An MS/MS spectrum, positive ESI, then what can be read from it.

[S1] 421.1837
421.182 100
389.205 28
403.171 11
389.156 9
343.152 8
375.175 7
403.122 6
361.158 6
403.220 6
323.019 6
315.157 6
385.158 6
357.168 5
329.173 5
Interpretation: Precursor loses H2O to 403.171, CH4O to 389.156, CH2O2 + H2O to 357.168. Ion formula C22H29O8+; adduct and structure open. A better scan would help confirm this. Confidence 0.97. RT = 6.2 min

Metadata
Source given for the study: environmental samples
Mass spectrometer: LTQ Orbitrap Elite
Sample: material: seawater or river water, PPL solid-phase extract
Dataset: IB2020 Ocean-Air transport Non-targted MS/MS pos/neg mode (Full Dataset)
